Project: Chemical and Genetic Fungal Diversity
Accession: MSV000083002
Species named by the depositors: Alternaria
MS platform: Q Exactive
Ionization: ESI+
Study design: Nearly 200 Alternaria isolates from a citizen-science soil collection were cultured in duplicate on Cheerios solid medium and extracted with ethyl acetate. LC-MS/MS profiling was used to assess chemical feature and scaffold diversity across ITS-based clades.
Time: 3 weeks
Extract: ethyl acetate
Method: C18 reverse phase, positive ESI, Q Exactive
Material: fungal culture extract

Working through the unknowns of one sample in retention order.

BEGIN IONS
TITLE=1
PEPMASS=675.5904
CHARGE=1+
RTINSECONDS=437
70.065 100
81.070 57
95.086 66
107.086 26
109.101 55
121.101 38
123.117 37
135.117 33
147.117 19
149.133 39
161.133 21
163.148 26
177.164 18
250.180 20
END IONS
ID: Low-mass fragments fit 163.148 C12H19+, 161.133 C12H17+, 149.133 C11H17+, 147.117 C11H15+, 135.117 C10H15+, 123.117 C9H15+, 121.101 C9H13+, 109.101 C8H13+, 107.086 C8H11+, 95.086 C7H11+, 81.070 C6H9+, 70.065 C4H8N+. Formula: undetermined. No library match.

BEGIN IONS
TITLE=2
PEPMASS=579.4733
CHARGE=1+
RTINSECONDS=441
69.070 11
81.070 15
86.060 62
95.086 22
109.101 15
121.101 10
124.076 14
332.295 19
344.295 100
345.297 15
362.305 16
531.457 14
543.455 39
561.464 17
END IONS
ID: Best ion formula, uncertain: C34H63N2O5+.
Annotated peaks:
69.070 C5H9+
81.070 C6H9+
86.060 C4H8NO+
95.086 C7H11+
109.101 C8H13+
121.101 C9H13+
124.076 C7H10NO+
332.295 C22H38NO+
344.295 C23H38NO+
362.305 C23H40NO2+
561.464 C34H61N2O4+ (loss of H2O)

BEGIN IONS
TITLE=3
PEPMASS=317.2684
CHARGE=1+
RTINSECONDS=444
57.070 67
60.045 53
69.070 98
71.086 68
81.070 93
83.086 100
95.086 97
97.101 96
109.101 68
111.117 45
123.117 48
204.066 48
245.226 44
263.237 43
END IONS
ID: Likely 9,10-Dihydroxystearic acid, CCCCCCCCC(O)C(O)CCCCCCCC(=O)O or a close isomer (C18H36O4, [M+H]+). Class: Fatty Acyls.
Annotated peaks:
57.070 C4H9+
69.070 C5H9+
71.086 C5H11+
81.070 C6H9+
83.086 C6H11+
95.086 C7H11+
97.101 C7H13+
109.101 C8H13+
111.117 C8H15+
123.117 C9H15+
245.226 C18H29+ (loss of H8O4)
263.237 C18H31O+ (loss of 3 H2O)

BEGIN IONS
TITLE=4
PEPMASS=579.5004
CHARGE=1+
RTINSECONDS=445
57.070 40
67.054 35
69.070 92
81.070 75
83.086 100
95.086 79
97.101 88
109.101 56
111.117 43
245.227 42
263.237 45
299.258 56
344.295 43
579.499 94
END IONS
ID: Best ion formula, uncertain: C36H67O5+. Another ion of the same compound would help confirm this.
Annotated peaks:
57.070 C4H9+
67.054 C5H7+
69.070 C5H9+
81.070 C6H9+
83.086 C6H11+
95.086 C7H11+
97.101 C7H13+
109.101 C8H13+
111.117 C8H15+
245.227 C18H29+
263.237 C18H31O+
299.258 C18H35O3+
579.499 precursor

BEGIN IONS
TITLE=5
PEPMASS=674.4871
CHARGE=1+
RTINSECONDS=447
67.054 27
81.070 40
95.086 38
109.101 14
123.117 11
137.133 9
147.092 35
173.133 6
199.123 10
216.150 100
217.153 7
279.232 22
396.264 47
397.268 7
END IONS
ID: Low-mass fragments fit 173.133 C13H17+, 147.092 C9H11N2+, 137.133 C10H17+, 123.117 C9H15+, 109.101 C8H13+, 95.086 C7H11+, 81.070 C6H9+, 67.054 C5H7+. Formula: undetermined. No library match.

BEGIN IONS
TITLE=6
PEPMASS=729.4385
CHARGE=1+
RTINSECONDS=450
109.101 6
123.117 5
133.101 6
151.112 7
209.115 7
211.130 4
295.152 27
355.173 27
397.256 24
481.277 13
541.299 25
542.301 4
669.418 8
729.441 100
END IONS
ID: Mass differences fit C2H4O2 to 669.418. Low-mass fragments fit 151.112 C10H15O+, 133.101 C10H13+, 123.117 C9H15+, 109.101 C8H13+. Formula: undetermined. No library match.

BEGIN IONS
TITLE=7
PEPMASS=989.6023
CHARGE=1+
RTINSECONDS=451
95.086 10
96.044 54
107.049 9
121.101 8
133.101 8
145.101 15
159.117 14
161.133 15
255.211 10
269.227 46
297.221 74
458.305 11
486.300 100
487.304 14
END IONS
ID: Low-mass fragments fit 161.133 C12H17+, 159.117 C12H15+, 145.101 C11H13+, 133.101 C10H13+, 121.101 C9H13+, 107.049 C7H7O+, 96.044 C5H6NO+, 95.086 C7H11+. Formula: undetermined. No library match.

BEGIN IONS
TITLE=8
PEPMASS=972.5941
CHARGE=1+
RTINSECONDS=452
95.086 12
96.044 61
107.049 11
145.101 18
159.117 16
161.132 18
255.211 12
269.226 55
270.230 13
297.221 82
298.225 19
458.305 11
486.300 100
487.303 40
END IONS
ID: Low-mass fragments fit 161.132 C12H17+, 159.117 C12H15+, 145.101 C11H13+, 107.049 C7H7O+, 96.044 C5H6NO+, 95.086 C7H11+. Formula: undetermined. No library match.

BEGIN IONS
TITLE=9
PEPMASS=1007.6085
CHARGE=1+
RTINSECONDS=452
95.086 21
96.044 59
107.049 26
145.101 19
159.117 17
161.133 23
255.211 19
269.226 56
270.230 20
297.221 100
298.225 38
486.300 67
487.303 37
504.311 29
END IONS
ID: Low-mass fragments fit 161.133 C12H17+, 159.117 C12H15+, 145.101 C11H13+, 107.049 C7H7O+, 96.044 C5H6NO+, 95.086 C7H11+. Formula: undetermined. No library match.

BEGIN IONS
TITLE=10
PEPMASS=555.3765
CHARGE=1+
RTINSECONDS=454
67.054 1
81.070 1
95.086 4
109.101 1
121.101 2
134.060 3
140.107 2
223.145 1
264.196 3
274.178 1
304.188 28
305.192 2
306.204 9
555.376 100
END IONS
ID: Low-mass fragments fit 140.107 C8H14NO+, 121.101 C9H13+, 95.086 C7H11+. Formula: undetermined. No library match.

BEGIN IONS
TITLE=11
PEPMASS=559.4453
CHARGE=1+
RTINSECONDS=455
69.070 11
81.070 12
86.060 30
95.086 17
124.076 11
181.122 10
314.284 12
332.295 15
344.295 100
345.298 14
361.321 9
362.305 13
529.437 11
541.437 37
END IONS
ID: Tentative formulas, best first: C34H59N2O4+ (score 0.86, explains 95%). The first would be C34H58N2O4 as [M+H]+. If C34H59N2O4+: assigned ions: 541.437 C34H57N2O3+, 529.437 C33H57N2O3+, 362.305 C23H40NO2+, 361.321 C23H41N2O+, 344.295 C23H38NO+, 332.295 C22H38NO+, 314.284 C22H36N+, 181.122 C11H17O2+, 124.076 C7H10NO+, 95.086 C7H11+, 86.060 C4H8NO+, 81.070 C6H9+, 69.070 C5H9+. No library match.

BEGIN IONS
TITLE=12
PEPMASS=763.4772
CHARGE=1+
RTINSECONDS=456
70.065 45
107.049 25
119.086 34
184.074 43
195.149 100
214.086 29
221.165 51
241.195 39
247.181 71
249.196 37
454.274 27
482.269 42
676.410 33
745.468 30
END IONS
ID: Mass differences fit H2O to 745.468. Low-mass fragments fit 119.086 C9H11+, 107.049 C7H7O+, 70.065 C4H8N+. Formula: undetermined. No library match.

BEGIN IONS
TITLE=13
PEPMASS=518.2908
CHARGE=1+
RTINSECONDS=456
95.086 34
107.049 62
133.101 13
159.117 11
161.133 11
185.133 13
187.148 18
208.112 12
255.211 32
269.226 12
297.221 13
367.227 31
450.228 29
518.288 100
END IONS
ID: Tentatively C=CC1(C)C=C(C)C2C3C(Oc4ccc(cc4)CC4(O)NC(=O)C5(OC45)C(=O)C31)C1C(C)CC(C)CC21C or a related isomer (C32H39NO5, [M+H]+).
Annotated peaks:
95.086 C7H11+
107.049 C7H7O+
133.101 C10H13+
159.117 C12H15+
161.133 C12H17+
185.133 C14H17+
187.148 C14H19+
208.112 C15H14N+
255.211 C19H27+
269.226 C20H29+
297.221 C21H29O+
367.227 C24H31O3+
450.228 C27H32NO5+ (loss of C5H8)
518.288 precursor
Ranked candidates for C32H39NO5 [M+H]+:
C=CC1(C)C=C(C)C2C3C(Oc4ccc(cc4)CC4(O)NC(=O)C5(OC45)C(=O)C31)C1C(C)CC(C)CC21C: 26%
Pyrrospirone G, CC1=CC2(C)C(=O)CC34CC(O)(Cc5ccc(cc5)OC5C(C2C3=O)C1C1(C)CC(C)CC(C)C51)NC4=O: 3%
something else: 71%

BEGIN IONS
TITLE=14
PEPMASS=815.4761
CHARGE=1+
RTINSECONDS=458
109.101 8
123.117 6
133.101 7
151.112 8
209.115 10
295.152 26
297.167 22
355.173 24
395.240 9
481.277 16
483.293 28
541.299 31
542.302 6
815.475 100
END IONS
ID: Low-mass fragments fit 151.112 C10H15O+, 133.101 C10H13+, 123.117 C9H15+, 109.101 C8H13+. Formula: undetermined. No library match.

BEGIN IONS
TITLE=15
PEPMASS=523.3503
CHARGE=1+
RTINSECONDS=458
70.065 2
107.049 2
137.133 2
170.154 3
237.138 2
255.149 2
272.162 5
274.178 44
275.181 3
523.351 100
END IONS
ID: Low-mass fragments fit 170.154 C10H20NO+, 70.065 C4H8N+. Formula: undetermined. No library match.

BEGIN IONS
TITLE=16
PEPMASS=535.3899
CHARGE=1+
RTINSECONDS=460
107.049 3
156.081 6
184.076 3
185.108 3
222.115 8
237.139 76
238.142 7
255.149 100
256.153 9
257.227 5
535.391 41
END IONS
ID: Tentative formulas, best first: C34H51N2O3+ (score 0.50, explains 89%). If C34H51N2O3+: fragments: 257.227 C19H29+, 255.149 C16H19N2O+, 237.139 C16H17N2+, 156.081 C11H10N+. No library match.

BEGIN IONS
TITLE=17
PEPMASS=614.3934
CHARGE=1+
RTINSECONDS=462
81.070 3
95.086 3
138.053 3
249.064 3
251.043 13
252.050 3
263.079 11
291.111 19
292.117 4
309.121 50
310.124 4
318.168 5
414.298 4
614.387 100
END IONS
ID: Low-mass fragments fit 95.086 C7H11+, 81.070 C6H9+. Formula: undetermined. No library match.

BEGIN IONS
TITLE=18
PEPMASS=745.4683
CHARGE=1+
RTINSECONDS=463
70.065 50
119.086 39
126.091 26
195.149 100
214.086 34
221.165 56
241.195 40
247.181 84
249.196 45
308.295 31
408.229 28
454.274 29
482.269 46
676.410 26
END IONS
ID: Low-mass fragments fit 126.091 C7H12NO+, 119.086 C9H11+, 70.065 C4H8N+. Formula: undetermined. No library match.

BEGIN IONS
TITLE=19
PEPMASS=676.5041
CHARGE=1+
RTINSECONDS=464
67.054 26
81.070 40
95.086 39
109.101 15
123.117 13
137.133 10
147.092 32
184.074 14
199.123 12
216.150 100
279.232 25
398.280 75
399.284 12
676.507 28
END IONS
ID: Low-mass fragments fit 147.092 C9H11N2+, 137.133 C10H17+, 123.117 C9H15+, 109.101 C8H13+, 95.086 C7H11+, 81.070 C6H9+, 67.054 C5H7+. Formula: undetermined. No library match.

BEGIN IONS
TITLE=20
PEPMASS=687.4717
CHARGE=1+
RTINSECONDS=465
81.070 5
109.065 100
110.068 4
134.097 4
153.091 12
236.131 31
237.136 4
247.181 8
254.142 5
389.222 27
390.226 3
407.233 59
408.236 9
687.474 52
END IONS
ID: Low-mass fragments fit 153.091 C9H13O2+, 109.065 C7H9O+, 81.070 C6H9+. Formula: undetermined. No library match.

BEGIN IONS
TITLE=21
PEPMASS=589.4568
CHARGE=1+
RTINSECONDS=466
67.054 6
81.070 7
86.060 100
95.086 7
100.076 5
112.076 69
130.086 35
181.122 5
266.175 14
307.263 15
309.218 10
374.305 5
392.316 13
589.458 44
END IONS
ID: Best ion formula, uncertain: C33H62N2NaO5+. Another ion of the same compound would help confirm this.
Annotated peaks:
67.054 C5H7+
81.070 C6H9+
86.060 C4H8NO+
95.086 C7H11+
100.076 C5H10NO+
112.076 C6H10NO+
130.086 C6H12NO2+
181.122 C11H17O2+
266.175 C15H24NO3+
307.263 C20H35O2+
309.218 C17H29N2O3+
374.305 C24H40NO2+
392.316 C24H42NO3+
589.458 precursor

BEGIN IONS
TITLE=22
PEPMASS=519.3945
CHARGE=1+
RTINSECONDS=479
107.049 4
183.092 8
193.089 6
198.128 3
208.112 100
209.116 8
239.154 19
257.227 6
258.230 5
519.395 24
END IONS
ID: Best ion formula, uncertain: C34H51N2O2+.
Annotated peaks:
183.092 C12H11N2+
208.112 C15H14N+
239.154 C16H19N2+
257.227 C19H29+
519.395 precursor

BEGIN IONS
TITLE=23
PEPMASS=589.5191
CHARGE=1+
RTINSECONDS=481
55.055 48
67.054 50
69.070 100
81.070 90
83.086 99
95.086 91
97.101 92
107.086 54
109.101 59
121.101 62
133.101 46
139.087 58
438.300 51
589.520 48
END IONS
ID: Low-mass fragments fit 139.087 C7H11N2O+, 133.101 C10H13+, 121.101 C9H13+, 109.101 C8H13+, 107.086 C8H11+, 97.101 C7H13+, 95.086 C7H11+, 83.086 C6H11+, 81.070 C6H9+, 69.070 C5H9+, 67.054 C5H7+, 55.055 C4H7+. Formula: undetermined. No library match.

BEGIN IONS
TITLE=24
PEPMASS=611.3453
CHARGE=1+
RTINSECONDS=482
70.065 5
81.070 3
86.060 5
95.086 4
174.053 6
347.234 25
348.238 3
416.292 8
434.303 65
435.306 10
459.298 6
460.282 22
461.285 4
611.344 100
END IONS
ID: Low-mass fragments fit 95.086 C7H11+, 86.060 C4H8NO+, 70.065 C4H8N+. Tentative formulas, best first: C36H48N2NaO5+ (score 0.14, explains 100%). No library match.

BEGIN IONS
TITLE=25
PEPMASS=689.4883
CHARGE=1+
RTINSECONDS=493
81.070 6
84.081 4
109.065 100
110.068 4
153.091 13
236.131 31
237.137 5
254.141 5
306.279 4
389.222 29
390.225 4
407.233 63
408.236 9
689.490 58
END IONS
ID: Low-mass fragments fit 109.065 C7H9O+, 81.070 C6H9+. Tentative formulas, best first: C43H65N2O5+ (score 0.12, explains 89%). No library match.

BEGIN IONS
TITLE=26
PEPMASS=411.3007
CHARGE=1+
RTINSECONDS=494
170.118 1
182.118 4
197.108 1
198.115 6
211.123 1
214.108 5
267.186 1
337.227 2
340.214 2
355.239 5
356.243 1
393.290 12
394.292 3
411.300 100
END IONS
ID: Mass differences fit H2O to 393.290, C4H8 to 355.239. Low-mass fragments fit 170.118 C9H16NO2+. Formula: undetermined. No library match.

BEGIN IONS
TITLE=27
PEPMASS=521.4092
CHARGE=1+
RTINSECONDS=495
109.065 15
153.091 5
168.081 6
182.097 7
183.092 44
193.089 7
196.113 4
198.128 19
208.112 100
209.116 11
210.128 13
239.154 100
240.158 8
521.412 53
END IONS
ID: Low-mass fragments fit 109.065 C7H9O+. Tentative formulas, best first: C34H53N2O2+ (score 0.12, explains 85%). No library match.

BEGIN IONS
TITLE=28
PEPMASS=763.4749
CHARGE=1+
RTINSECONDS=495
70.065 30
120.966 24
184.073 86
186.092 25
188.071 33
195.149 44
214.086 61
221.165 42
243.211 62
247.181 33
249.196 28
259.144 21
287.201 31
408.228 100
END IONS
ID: Low-mass fragments fit 70.065 C4H8N+. Formula: undetermined. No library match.

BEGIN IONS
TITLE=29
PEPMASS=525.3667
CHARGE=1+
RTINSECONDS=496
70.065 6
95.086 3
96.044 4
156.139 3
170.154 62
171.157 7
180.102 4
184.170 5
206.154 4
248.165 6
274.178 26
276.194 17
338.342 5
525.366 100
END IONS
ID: Low-mass fragments fit 170.154 C10H20NO+, 156.139 C9H18NO+, 96.044 C5H6NO+, 70.065 C4H8N+. Tentative formulas, best first: C25H54N2O7P+ (score 0.11, explains 89%); C30H50N2NaO4+ (score 0.08, explains 89%). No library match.
